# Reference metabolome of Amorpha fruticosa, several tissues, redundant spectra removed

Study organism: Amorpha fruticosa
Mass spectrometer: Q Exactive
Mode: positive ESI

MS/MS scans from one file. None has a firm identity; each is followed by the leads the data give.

{"spectrum": 1, "selectedIonMz": 497.1139, "collisionEnergy": 27.5, "peak_list": {"53.0395": [14, "C4H5+"], "67.0549": [12, "C5H7+"], "69.0344": [58, "C4H5O+"], "81.0342": [57, "C5H5O+"], "83.0498": [9, "C5H7O+"], "84.9120": 11, "85.0291": [100, "C4H5O2+"], "87.0083": [30, "C3H3O3+"], "91.0550": [9, "C7H7+"], "95.0496": [14, "C6H7O+"], "97.0291": [31, "C5H5O2+"], "99.0445": [19, "C5H7O2+"], "105.0187": [16, "C3H5O4+"], "109.0289": [52, "C6H5O2+"], "111.0443": [13, "C6H7O2+"], "123.0444": [11, "C7H7O2+"], "127.0393": [91, "C6H7O3+"], "145.0497": [9, "C6H9O4+"], "151.0392": [12, "C8H7O3+"], "153.0548": [12, "C8H9O3+"], "169.0495": [15, "C8H9O4+"], "187.0608": [11, "C8H11O5+"], "189.0396": [19, "C7H9O6+"], "213.0399": [11, "C9H9O6+"], "231.0505": [13, "C9H11O7+"], "235.0586": 9, "273.0611": [30, "C11H13O8+"], "453.2108": 12}}
Result: Tentative composition C18H25O16+. (p = 0.77)

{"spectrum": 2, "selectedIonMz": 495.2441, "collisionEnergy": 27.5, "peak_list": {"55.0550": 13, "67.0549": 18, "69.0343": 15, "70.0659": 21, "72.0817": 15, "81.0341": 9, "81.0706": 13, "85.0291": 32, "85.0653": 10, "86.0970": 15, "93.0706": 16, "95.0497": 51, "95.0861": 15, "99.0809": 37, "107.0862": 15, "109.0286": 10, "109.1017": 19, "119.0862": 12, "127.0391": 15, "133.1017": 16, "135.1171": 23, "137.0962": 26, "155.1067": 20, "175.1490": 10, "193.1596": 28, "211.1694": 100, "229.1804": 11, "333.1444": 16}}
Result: Fragments with one fitting formula: 155.1067 C9H15O2+, 137.0962 C9H13O+, 135.1171 C10H15+, 133.1017 C10H13+, 127.0391 C6H7O3+, 109.1017 C8H13+, 109.0286 C6H5O2+, 99.0809 C6H11O+, 95.0861 C7H11+, 95.0497 C6H7O+, 86.0970 C5H12N+, 85.0653 C5H9O+. Possible markers: 86.0970 (leucine or isoleucine immonium).

{"spectrum": 3, "selectedIonMz": 494.2599, "collisionEnergy": 27.5, "peak_list": {"55.0552": [6, "C4H7+"], "69.0343": [6, "C4H5O+"], "85.0293": [17, "C4H5O2+"], "85.0655": [7, "C5H9O+"], "87.0083": [7, "C3H3O3+"], "93.0707": [9, "C7H9+"], "95.0496": [8, "C6H7O+"], "95.0862": [13, "C7H11+"], "97.0290": [7, "C5H5O2+"], "99.0448": [7, "C5H7O2+"], "99.0810": [65, "C6H11O+"], "105.0186": [6, "C3H5O4+"], "107.0861": [10, "C8H11+"], "109.0289": [7, "C6H5O2+"], "109.1017": [25, "C8H13+"], "121.1015": [5, "C9H13+"], "123.1167": [5, "C9H15+"], "127.0396": [10, "C6H7O3+"], "133.1014": [8, "C10H13+"], "135.1174": [16, "C10H15+"], "137.0961": [6, "C9H13O+"], "145.0495": [5, "C6H9O4+"], "153.1281": [5, "C10H17O+"], "155.1066": [12, "C9H15O2+"], "193.1590": [36, "C13H21O+"], "211.1695": [100, "C13H23O2+"], "451.1925": 5, "459.2235": [34, "C22H35O10+ (loss of H2O + NH3)"]}}
Result: C22H40NO11+; most likely C22H36O11 as [M+NH4]+. No structure assigned. (p = 0.84)

{"spectrum": 4, "selectedIonMz": 493.2593, "collisionEnergy": 27.5, "peak_list": {"67.0552": [11, "C5H7+"], "69.0707": [18, "C5H9+"], "70.0566": 10, "79.0549": [8, "C6H7+"], "81.0706": [18, "C6H9+"], "91.0549": [17, "C7H7+"], "93.0706": [19, "C7H9+"], "95.0860": [17, "C7H11+"], "105.0705": [26, "C8H9+"], "107.0859": [11, "C8H11+"], "109.1019": [11, "C8H13+"], "119.0860": [33, "C9H11+"], "121.1016": [8, "C9H13+"], "131.0857": [8, "C10H11+"], "133.1013": [8, "C10H13+"], "137.1326": [8, "C10H17+"], "145.1015": [20, "C11H13+"], "159.1169": [10, "C12H15+"], "171.1171": [7, "C13H15+"], "187.1125": [11, "C13H15O+"], "203.0705": [100, "C12H11O3+"], "227.1795": [7, "C17H23+"], "229.0858": [12, "C14H13O3+"], "255.1748": [13, "C18H23O+"], "257.0815": [30, "C15H13O4+"], "259.0968": [12, "C15H15O4+"], "457.2386": [8, "C30H33O4+ (loss of 2 H2O)"], "475.2463": 8}}
Result: Tentative composition C30H37O6+. (p = 0.63)

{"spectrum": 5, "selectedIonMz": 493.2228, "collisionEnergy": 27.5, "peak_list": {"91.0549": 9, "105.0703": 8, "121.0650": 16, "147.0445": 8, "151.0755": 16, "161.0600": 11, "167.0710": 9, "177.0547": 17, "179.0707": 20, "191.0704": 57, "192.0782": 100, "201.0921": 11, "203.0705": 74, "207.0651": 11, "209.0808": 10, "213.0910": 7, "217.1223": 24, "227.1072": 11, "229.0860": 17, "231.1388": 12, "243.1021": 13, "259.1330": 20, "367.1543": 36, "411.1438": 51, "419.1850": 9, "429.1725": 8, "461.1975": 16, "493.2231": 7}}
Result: Ranked ion formulas (unconfirmed): C29H33O7+ 0.84. Under C29H33O7+: fragment formulas: 461.1975 C28H29O6+, 419.1850 C26H27O5+, 411.1438 C23H23O7+, 367.1543 C22H23O5+, 259.1330 C16H19O3+, 243.1021 C15H15O3+, 231.1388 C15H19O2+, 229.0860 C14H13O3+, 227.1072 C15H15O2+, 217.1223 C14H17O2+, 213.0910 C14H13O2+, 209.0808 C11H13O4+, 207.0651 C11H11O4+, 203.0705 C12H11O3+, 201.0921 C13H13O2+, 191.0704 C11H11O3+, 179.0707 C10H11O3+, 177.0547 C10H9O3+, 167.0710 C9H11O3+, 161.0600 C10H9O2+, 151.0755 C9H11O2+, 147.0445 C9H7O2+, 121.0650 C8H9O+, 105.0703 C8H9+, 91.0549 C7H7+. Mass differences fit CH4O to 461.1975.

{"spectrum": 6, "selectedIonMz": 492.2264, "collisionEnergy": 27.5, "peak_list": {"69.0344": [37, "C4H5O+"], "85.0291": [10, "C4H5O2+"], "93.0708": [5, "C7H9+"], "95.0862": [8, "C7H11+"], "105.0700": [4, "C8H9+"], "107.0861": [13, "C8H11+"], "109.0650": [5, "C7H9O+"], "121.1017": [14, "C9H13+"], "122.0274": [23, "C3H8NO2S+"], "123.1169": [7, "C9H15+"], "125.0965": [18, "C8H13O+"], "131.0859": [8, "C10H11+"], "133.1011": [5, "C10H13+"], "135.0808": [10, "C9H11O+"], "135.1169": [5, "C10H15+"], "149.0968": [8, "C10H13O+"], "149.1326": [4, "C11H17+"], "153.0913": [9, "C9H13O2+"], "163.1484": [5, "C12H19+"], "173.1329": [21, "C13H17+"], "191.1432": [63, "C13H19O+"], "209.1538": [100, "C13H21O2+"], "223.1162": [6, "C13H19OS+"], "241.1259": [5, "C13H21O2S+"], "330.1728": 7}}
Result: C22H38NO9S+; most likely C22H37NO9S as [M+H]+. No structure assigned. (p = 0.76)

{"spectrum": 7, "selectedIonMz": 491.3010, "collisionEnergy": 27.5, "peak_list": {"55.0552": [36, "C4H7+"], "67.0551": [50, "C5H7+"], "69.0708": [23, "C5H9+"], "71.0499": [19, "C4H7O+"], "79.0550": [63, "C6H7+"], "81.0706": [57, "C6H9+"], "91.0549": [46, "C7H7+"], "93.0706": [61, "C7H9+"], "95.0498": [28, "C6H7O+"], "95.0862": [31, "C7H11+"], "97.1019": [24, "C7H13+"], "105.0704": [30, "C8H9+"], "107.0497": [47, "C7H7O+"], "107.0860": [29, "C8H11+"], "109.0652": [20, "C7H9O+"], "109.1016": [20, "C8H13+"], "119.0860": [20, "C9H11+"], "121.0652": [42, "C8H9O+"], "121.1016": [25, "C9H13+"], "125.0964": [19, "C8H13O+"], "131.0857": [29, "C10H11+"], "145.0648": [18, "C10H9O+"], "219.1382": [22, "C14H19O2+"], "269.0444": 21, "367.2271": 32, "385.2378": [38, "C24H33O4+"], "459.2746": [79, "C27H39O6+ (loss of CH4O)"], "491.3024": [100, "precursor"]}}
Result: Tentative composition C28H43O7+. (p = 0.56)

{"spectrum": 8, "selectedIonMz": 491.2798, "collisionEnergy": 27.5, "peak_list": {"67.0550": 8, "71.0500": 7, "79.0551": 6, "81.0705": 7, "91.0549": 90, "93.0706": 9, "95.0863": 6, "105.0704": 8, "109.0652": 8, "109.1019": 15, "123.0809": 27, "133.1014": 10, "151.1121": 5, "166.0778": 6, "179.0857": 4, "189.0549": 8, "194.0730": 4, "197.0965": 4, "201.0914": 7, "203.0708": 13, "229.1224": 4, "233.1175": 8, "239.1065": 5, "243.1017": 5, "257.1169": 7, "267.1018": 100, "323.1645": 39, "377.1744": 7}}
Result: Fragments with one fitting formula: 151.1121 C10H15O+, 133.1014 C10H13+, 123.0809 C8H11O+, 109.0652 C7H9O+, 105.0704 C8H9+.
